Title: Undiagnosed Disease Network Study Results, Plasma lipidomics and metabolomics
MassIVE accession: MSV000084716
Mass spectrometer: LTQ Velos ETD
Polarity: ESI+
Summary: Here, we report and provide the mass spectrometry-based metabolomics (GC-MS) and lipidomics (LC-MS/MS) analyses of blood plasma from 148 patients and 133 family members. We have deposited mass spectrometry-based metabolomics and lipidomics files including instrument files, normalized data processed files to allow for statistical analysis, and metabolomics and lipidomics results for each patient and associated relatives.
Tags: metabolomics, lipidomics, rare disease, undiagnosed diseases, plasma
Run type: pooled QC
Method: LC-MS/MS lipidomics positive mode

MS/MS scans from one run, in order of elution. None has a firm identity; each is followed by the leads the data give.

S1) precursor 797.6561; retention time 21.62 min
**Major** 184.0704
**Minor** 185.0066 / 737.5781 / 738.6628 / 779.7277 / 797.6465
Ion formula probably C46H90N2O6P+. This scan alone may not settle the call.

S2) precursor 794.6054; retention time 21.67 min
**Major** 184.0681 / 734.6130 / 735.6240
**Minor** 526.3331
Ion formula probably C46H85NO7P+. Much of the strong signal is not assigned to this ion.

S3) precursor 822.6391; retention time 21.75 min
**Major** 184.0442 / 763.5963 [C46H84O6P+]
**Minor** 639.5764 / 762.8943
Ion C48H89NO7P+, likely [M+H]+ of C48H88NO7P; structure open. This scan alone may not settle the call. (p = 0.75)

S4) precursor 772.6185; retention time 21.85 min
**Major** 184.0606 [C8H10NO4+]
**Minor** 185.0498 / 503.2864 / 631.6027 [C42H79O3+]
Ion formula probably C44H87NO7P+. This scan alone may not settle the call. (p = 0.65)

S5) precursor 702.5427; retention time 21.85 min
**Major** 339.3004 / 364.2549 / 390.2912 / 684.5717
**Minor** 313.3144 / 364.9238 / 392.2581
The ion is C39H77NO7P+. This scan alone may not settle the call.

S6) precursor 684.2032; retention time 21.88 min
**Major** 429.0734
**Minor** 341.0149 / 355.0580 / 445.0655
Reads as siloxane background ion. This scan alone may not settle the call. (p = 0.93)

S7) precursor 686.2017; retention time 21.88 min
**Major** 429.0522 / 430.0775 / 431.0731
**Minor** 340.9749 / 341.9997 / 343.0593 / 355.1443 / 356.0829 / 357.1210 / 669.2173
Reads as siloxane background ion. This scan alone may not settle the call. (p = 0.93)

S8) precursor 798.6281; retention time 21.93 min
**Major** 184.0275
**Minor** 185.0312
A weak lead: PC 38:2, C46H88NO8P, [M+H-H2O]+. The selected precursor is its M+2 isotope peak. (p = 0.63)

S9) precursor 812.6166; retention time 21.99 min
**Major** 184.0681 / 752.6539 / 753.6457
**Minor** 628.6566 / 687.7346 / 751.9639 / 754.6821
The ion is C46H87NO8P+. Much of the strong signal is not assigned to this ion.

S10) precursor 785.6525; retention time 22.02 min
**Major** 184.1003 / 725.6127
**Minor** 726.6147 [C43H85NO5P+] / 767.7451
A weak lead: SM 40:2;O2, C45H89N2O6P, [M+H]+. This scan alone may not settle the call. (p = 0.66)

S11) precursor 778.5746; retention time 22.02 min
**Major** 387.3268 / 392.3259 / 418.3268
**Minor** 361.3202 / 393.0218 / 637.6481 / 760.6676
Ion formula probably C45H81NO7P+. This scan alone may not settle the call.

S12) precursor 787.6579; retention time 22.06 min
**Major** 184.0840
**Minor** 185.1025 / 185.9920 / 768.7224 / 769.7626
A weak lead: SM 40:2;O2, C45H89N2O6P, [M+H]+. The selected precursor is its M+2 isotope peak. (p = 0.62)

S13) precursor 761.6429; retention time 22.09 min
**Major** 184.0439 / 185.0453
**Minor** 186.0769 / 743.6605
Ion formula probably C43H88N2O6P+. The selected precursor is its M+2 isotope peak. (p = 0.51)

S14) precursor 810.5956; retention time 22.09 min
**Major** 146.9819 [C2H5NaO4P+] / 184.0736 / 605.5509 / 627.5320 / 751.5245 [C41H77NaO8P+]
**Minor** 467.2539 [C23H41NaO6P+] / 628.5383 / 810.5992 [C44H86NNaO8P+ (precursor)]
Ion formula probably C44H86NNaO8P+. This scan alone may not settle the call. (p = 0.85)

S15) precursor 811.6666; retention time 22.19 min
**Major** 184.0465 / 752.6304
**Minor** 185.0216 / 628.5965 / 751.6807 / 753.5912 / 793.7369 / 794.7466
Ion formula probably C47H92N2O6P+. This scan alone may not settle the call.

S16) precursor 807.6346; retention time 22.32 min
**Major** 624.5695 / 748.5628 [C42H80NNaO6P+]
**Minor** 146.9821 [C2H5NaO4P+] / 584.5775
A weak lead: SM 40:2;O2, C45H89N2O6P, [M+Na]+. (p = 0.51)

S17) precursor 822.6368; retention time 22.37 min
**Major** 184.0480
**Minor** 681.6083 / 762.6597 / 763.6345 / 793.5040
Ion formula probably C48H89NO7P+.

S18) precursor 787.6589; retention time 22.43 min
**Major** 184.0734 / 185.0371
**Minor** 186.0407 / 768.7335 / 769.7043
A weak lead: SM 40:2;O2, C45H89N2O6P, [M+H]+. The selected precursor is its M+2 isotope peak. (p = 0.63)

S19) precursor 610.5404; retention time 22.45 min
**Major** 313.2540 [C22H33O+] / 337.2654 / 575.5030 [C37H67O4+] / 593.5496
**Minor** 263.2077 / 283.2388 / 311.2769 / 339.3305 / 591.5755 / 592.7511
Ion formula probably C37H72NO5+.

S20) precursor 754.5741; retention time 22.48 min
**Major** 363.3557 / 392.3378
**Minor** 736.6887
The ion is C43H81NO7P+. This scan alone may not settle the call.

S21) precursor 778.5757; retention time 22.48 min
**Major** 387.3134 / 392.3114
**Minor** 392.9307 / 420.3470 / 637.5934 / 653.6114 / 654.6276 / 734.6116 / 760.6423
The ion is C45H81NO7P+. This scan alone may not settle the call.

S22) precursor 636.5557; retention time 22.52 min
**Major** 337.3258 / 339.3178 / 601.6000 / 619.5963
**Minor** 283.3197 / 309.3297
Reads as inorganic or metal-containing ion. (p = 0.80)

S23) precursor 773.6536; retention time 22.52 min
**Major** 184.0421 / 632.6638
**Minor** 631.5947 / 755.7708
Ion formula probably C44H90N2O6P+. This scan alone may not settle the call.

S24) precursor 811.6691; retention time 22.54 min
**Major** 184.0837 [C8H12N2O3+•] / 751.6303 / 793.6979
**Minor** 752.6221 [C44H85N2O5P+•]
Probably SM 42:3;O2, C47H91N2O6P, as [M+H]+. This scan alone may not settle the call. (p = 0.73)

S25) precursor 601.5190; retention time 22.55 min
**Major** 95.0854 [C7H11+] / 109.1012 [C8H13+] / 121.1013 [C9H13+] / 601.5196 [C39H69O4+ (precursor)]
**Minor** 97.1011 [C7H13+] / 123.1170 [C9H15+] / 135.1171 [C10H15+] / 263.2374 [C18H31O+] / 527.4833 [C36H63O2+] / 545.4936 [C36H65O3+]
Ion formula probably C39H69O4+. (p = 0.85)

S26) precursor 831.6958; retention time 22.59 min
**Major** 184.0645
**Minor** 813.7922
Ion C47H96N2O7P+, likely [M+H]+ of C47H95N2O7P; structure open. This scan alone may not settle the call. (p = 0.77)

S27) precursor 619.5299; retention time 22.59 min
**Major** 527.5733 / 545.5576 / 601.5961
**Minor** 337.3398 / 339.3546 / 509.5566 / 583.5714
Reads as inorganic or metal-containing ion. (p = 0.80)

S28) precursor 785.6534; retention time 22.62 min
**Major** 184.0437 / 725.6180 [C44H86O5P+]
**Minor** 724.5980 / 726.6000 / 767.6493
Probably SM 40:2;O2, C45H89N2O6P, as [M+H]+. This scan alone may not settle the call. (p = 0.72)

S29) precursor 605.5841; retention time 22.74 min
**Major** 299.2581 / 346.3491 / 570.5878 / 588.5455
Reads as inorganic or metal-containing ion. (p = 0.80)

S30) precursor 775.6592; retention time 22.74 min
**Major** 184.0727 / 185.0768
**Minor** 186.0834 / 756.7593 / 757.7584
A weak lead: SM 39:1;O2, C44H89N2O6P, [M+H]+. The selected precursor is its M+2 isotope peak. (p = 0.62)

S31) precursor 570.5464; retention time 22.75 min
**Major** 95.0854 [C7H11+] / 570.5477 [C35H72NO4+ (precursor)]
**Minor** 97.1014 [C7H13+] / 109.1012 [C8H13+] / 121.1013 [C9H13+] / 123.1169 [C9H15+] / 135.1170 [C10H15+] / 225.2218 [C15H29O+] / 254.2863 / 272.2968
Ion formula probably C35H72NO4+. This scan alone may not settle the call. (p = 0.77)

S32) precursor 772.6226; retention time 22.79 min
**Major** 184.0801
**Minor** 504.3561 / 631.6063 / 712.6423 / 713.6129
Ion formula probably C44H87NO7P+.

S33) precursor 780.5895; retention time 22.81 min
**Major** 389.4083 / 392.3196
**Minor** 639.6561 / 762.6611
Ion formula probably C45H83NO7P+. Class: Glycerophospholipids. This scan alone may not settle the call. (p = 0.87)

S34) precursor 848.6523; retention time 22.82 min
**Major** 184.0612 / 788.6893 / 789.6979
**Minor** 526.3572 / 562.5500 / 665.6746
The ion is C50H91NO7P+. This scan alone may not settle the call.
